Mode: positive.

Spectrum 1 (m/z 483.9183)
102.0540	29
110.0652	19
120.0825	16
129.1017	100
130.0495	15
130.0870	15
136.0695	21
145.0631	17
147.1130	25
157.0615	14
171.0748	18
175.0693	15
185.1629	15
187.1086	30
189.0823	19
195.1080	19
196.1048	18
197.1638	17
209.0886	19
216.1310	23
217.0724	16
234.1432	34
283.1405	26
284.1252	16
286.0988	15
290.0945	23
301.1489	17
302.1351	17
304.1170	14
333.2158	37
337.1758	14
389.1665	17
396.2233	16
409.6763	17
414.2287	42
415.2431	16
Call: Low-mass fragments fit 130.0870 C6H12NO2+, 130.0495 C5H8NO3+, 102.0540 C4H8NO2+. Retention 3.0 min.

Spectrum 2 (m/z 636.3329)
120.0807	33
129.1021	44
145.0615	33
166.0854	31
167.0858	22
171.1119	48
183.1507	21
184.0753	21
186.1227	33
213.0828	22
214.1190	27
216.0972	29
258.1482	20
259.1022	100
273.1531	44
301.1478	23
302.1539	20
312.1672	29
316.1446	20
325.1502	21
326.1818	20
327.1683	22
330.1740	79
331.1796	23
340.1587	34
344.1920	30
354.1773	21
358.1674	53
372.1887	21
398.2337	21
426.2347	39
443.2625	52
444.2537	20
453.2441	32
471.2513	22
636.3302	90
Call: Ion C29H46N7O9+, likely [M+H]+ of C29H45N7O9; structure open. Estimated probability 0.87. Retention 3.9 min.
Assigned peaks: 120.0807: C8H10N+; 129.1021: C6H13N2O+; 145.0615: C5H9N2O3+; 166.0854: C9H12NO2+; 167.0858: C13H11+; 171.1119: C8H15N2O2+; 186.1227: C8H16N3O2+; 213.0828: C4H13N4O6+; 258.1482: C16H20NO2+; 327.1683: C19H23N2O3+; 636.3302: C29H46N7O9+ (precursor)

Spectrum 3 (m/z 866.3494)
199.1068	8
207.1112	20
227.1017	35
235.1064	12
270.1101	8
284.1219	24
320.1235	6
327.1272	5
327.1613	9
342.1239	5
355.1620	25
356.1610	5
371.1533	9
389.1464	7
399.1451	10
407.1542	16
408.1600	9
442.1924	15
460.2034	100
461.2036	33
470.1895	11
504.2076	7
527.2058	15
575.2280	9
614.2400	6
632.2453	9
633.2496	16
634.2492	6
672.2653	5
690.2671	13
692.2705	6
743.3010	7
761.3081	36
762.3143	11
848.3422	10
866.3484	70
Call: Tentative composition C36H52N9O16+. Estimated probability 0.65. Retention 2.8 min.
Assigned peaks: 199.1068: C9H15N2O3+; 207.1112: C11H15N2O2+; 235.1064: C12H15N2O3+; 761.3081: C33H45N8O13+ loss of C3H7NO3; 848.3422: C36H50N9O15+ loss of H2O; 866.3484: C36H52N9O16+ (precursor)

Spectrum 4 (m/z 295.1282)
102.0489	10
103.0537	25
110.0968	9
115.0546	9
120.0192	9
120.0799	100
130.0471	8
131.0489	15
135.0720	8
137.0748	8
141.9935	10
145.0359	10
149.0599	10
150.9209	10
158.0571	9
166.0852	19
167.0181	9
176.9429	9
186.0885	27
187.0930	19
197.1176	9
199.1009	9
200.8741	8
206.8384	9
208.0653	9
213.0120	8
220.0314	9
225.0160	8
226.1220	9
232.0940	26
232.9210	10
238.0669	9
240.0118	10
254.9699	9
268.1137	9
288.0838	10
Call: Tentatively Glutamylphenylalanine, NC(CCC(=O)NC(Cc1ccccc1)C(=O)O)C(=O)O (C14H18N2O5, [M+H]+). Estimated probability 0.58. Retention 1.5 min.
Assigned peaks: 103.0537: C8H7+ loss of C6H12N2O5; 110.0968: C7H12N+ loss of C7H7NO5; 115.0546: C9H7+ loss of C5H12N2O5; 120.0799: C8H10N+ loss of C6H9NO5; 131.0489: C9H7O+ loss of C5H12N2O4; 149.0599: C9H9O2+ loss of C5H10N2O3; 166.0852: C9H12NO2+ loss of C5H7NO3; 197.1176: C11H17O3+ loss of C3H2N2O2; 232.0940: C13H14NO3+ loss of CH5NO2
Ranked candidates for C14H18N2O5 [M+H]+: Glutamylphenylalanine, NC(CCC(=O)NC(Cc1ccccc1)C(=O)O)C(=O)O (58%); other (42%)

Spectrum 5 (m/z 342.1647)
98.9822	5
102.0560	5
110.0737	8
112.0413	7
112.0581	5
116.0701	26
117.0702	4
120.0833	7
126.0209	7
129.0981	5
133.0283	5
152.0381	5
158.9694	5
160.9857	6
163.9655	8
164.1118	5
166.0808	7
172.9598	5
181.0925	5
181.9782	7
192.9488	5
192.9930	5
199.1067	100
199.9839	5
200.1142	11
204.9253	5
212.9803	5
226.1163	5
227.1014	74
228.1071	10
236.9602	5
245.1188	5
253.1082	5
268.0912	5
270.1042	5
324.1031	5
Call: Tentative composition C15H24N3O6+. Estimated probability 0.54. Retention 0.4 min.
Assigned peaks: 116.0701: C5H10NO2+; 117.0702: C9H9+; 133.0283: C8H5O2+; 166.0808: C4H12N3O4+ loss of C11H12O2; 199.1067: C9H15N2O3+ loss of C6H9NO3; 226.1163: C10H16N3O3+ loss of C5H8O3; 227.1014: C10H15N2O4+ loss of C5H9NO2; 253.1082: C13H17O5+ loss of C2H7N3O; 268.0912: C11H14N3O5+ loss of C4H10O
Ranked candidates for C15H23N3O6 [M+H]+: Pro-Glu-Pro, O=C(O)CCC(NC(=O)C1CCCN1)C(=O)N1CCCC1C(=O)O (6%); COC1=C(NCC(=O)N2CCCC2C(=O)O)CC(O)(CO)CC1=N (in silico) (4%); other (90%)

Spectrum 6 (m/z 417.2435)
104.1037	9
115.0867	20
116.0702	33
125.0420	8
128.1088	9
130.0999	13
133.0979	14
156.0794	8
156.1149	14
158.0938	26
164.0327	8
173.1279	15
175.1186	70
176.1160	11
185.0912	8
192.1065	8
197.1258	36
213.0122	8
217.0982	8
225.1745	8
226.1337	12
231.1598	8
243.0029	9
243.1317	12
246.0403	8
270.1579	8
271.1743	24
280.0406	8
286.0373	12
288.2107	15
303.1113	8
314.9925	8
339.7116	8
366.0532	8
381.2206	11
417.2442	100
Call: Ion C17H33N6O6+, likely [M+H]+ of C17H32N6O6; structure open. A better scan would help confirm this. Estimated probability 0.92. Retention 0.8 min.
Assigned peaks: 115.0867: C5H11N2O+; 116.0702: C5H10NO2+; 133.0979: C5H13N2O2+; 156.0794: C11H10N+; 164.0327: C8H6NO3+; 173.1279: C8H17N2O2+; 175.1186: C6H15N4O2+; 176.1160: C10H14N3+; 185.0912: C8H13N2O3+; 192.1065: C5H14N5O3+; 213.0122: C7H5N2O6+; 217.0982: C12H13N2O2+; 226.1337: C14H16N3+ loss of C3H17N3O6; 231.1598: C12H23O4+ loss of C5H10N6O2; 243.1317: C11H19N2O4+ loss of C6H14N4O2; 270.1579: C16H20N3O+ loss of CH13N3O5; 271.1743: C12H23N4O3+ loss of C5H10N2O3; 381.2206: C17H29N6O4+ loss of 2 H2O; 417.2442: C17H33N6O6+ (precursor)

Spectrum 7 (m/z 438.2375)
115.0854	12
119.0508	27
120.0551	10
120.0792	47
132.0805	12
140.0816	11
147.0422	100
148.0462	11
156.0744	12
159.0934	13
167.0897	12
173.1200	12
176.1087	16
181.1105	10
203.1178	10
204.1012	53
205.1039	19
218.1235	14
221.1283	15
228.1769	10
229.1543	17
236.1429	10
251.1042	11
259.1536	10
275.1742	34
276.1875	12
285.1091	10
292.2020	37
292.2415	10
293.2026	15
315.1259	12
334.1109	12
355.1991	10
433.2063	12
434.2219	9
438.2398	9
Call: Tentatively Dicoumaroyl Spermidine, O=C(C=Cc1ccc(O)cc1)NCCCCNCCCNC(=O)C=Cc1ccc(O)cc1 (C25H31N3O4, [M+H]+). Estimated probability 0.55. Retention 3.8 min.
Assigned peaks: 115.0854: C5H11N2O+; 120.0792: C8H10N+; 132.0805: C9H10N+; 140.0816: C6H10N3O+; 203.1178: C12H15N2O+; 204.1012: C12H14NO2+; 221.1283: C12H17N2O2+; 229.1543: C11H21N2O3+; 236.1429: C17H18N+; 275.1742: C16H23N2O2+ loss of C9H9NO2; 355.1991: C21H27N2O3+ loss of C4H5NO; 438.2398: C25H32N3O4+ (precursor)
Ranked candidates for C25H31N3O4 [M+H]+: Dicoumaroyl Spermidine, O=C(C=Cc1ccc(O)cc1)NCCCCNCCCNC(=O)C=Cc1ccc(O)cc1 (55%); O=C1CC(c2ccc(O)cc2)NCCCN(C(=O)C=Cc2ccc(O)cc2)CCCCN1 (5%); NCCCNCCCCN(C(=O)C=Cc1ccc(O)cc1)C(=O)C=Cc1ccc(O)cc1 (5%); NCCCCNCCCN(C(=O)C=Cc1ccc(O)cc1)C(=O)C=Cc1ccc(O)cc1 (4%); other (31%)

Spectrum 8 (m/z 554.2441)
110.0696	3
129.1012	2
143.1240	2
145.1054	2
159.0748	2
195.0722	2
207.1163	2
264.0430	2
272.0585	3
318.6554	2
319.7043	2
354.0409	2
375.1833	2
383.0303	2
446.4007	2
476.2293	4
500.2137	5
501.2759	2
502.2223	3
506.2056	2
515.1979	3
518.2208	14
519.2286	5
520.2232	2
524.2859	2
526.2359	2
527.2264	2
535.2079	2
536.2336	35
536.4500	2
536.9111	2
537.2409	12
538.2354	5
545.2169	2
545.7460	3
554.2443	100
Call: Precursor loses H2O to 536.2336, 2 H2O to 518.2208, 3 H2O to 500.2137. Retention 5.0 min.

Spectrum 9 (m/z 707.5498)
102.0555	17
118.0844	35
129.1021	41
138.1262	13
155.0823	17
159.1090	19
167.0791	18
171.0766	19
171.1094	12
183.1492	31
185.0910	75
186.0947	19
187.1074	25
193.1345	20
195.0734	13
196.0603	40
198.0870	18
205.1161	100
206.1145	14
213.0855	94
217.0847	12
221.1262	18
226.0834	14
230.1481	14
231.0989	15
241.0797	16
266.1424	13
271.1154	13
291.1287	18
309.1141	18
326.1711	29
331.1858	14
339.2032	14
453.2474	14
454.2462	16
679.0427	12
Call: Low-mass fragments fit 118.0844 C5H12NO2+, 102.0555 C4H8NO2+. Retention 3.6 min.

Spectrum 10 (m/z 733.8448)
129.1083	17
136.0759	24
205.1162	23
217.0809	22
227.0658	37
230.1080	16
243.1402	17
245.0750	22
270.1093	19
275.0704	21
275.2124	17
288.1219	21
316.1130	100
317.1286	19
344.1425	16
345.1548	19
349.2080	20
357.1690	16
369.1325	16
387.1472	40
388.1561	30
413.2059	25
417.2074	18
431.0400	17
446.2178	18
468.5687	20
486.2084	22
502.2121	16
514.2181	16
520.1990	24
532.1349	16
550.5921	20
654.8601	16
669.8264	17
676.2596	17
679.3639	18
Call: Precursor loses CH2O2 + H2O to 669.8264. Retention 3.4 min.

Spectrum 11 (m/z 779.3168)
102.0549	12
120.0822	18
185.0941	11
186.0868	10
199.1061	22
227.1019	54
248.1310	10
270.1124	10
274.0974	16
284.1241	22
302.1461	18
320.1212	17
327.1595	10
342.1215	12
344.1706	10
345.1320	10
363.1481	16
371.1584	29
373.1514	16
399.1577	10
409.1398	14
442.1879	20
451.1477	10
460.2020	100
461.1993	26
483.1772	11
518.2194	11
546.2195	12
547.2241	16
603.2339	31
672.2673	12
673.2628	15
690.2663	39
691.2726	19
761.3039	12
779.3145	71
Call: Precursor loses H2O to 761.3039. Low-mass fragments fit 102.0549 C4H8NO2+. Retention 2.7 min.

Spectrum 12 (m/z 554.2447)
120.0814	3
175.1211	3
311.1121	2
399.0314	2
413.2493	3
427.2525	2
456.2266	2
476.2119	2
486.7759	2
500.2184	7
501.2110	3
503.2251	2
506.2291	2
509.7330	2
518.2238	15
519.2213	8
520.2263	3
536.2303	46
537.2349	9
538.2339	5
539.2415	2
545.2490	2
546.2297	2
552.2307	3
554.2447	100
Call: Precursor loses H2O to 536.2303, 2 H2O to 518.2238. Retention 5.0 min.

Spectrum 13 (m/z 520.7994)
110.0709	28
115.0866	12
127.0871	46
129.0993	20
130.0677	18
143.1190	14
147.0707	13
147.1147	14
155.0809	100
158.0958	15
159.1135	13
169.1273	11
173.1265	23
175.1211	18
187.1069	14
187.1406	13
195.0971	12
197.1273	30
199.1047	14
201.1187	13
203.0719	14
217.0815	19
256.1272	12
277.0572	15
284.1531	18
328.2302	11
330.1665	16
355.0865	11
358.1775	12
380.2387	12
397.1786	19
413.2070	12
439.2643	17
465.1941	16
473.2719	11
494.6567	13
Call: Low-mass fragments fit 158.0958 C11H12N+, 127.0871 C6H11N2O+, 115.0866 C5H11N2O+. Retention 3.8 min.

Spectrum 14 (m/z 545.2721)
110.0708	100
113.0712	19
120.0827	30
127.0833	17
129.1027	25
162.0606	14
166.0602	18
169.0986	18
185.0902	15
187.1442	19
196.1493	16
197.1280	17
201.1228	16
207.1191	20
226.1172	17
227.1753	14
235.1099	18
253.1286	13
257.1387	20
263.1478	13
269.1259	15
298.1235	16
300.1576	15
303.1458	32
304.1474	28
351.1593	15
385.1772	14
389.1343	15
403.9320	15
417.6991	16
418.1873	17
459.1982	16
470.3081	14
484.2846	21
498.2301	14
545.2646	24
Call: Low-mass fragments fit 129.1027 C6H13N2O+, 113.0712 C5H9N2O+. Retention 4.2 min.

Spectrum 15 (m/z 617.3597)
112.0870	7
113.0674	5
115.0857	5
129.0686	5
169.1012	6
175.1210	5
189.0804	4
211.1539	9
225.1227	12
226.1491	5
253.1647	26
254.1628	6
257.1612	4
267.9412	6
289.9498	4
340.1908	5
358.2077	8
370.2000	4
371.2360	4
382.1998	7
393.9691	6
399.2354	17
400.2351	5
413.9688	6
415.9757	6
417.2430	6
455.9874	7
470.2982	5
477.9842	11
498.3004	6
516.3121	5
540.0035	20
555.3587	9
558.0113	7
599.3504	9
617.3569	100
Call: Tentative composition C26H49N8O9+. Estimated probability 0.68. Retention 3.2 min.
Assigned peaks: 112.0870: C5H10N3+; 115.0857: C5H11N2O+; 129.0686: C10H9+; 169.1012: C13H13+; 175.1210: C11H15N2+; 211.1539: C10H19N4O+; 225.1227: C11H17N2O3+; 226.1491: C6H20N5O4+; 254.1628: C16H20N3+; 340.1908: C10H26N7O6+; 370.2000: C11H28N7O7+; 498.3004: C22H40N7O6+ loss of C4H9NO3; 516.3121: C22H42N7O7+ loss of C4H7NO2; 555.3587: C25H47N8O6+ loss of CH2O3; 599.3504: C26H47N8O8+ loss of H2O; 617.3569: C26H49N8O9+ (precursor)

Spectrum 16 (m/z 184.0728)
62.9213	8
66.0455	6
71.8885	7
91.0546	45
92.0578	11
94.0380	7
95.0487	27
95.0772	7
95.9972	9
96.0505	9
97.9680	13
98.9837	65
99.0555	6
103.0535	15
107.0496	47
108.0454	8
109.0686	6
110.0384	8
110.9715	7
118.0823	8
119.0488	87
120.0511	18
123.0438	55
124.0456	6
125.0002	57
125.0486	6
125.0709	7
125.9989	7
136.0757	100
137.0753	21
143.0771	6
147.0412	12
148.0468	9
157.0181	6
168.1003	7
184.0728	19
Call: The ion is C5H15NO4P+. Estimated probability 0.99. Retention 0.4 min.
Assigned peaks: 98.9837: H4O4P+ loss of C5H11N; 125.0002: C2H6O4P+ loss of C3H9N

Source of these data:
Source: Mus musculus
Mass spectrometer: maXis
Preparation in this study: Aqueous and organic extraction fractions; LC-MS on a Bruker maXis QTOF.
Sample: extract: aqueous
Project: Mouse dataset
Tags: Mouse
Repository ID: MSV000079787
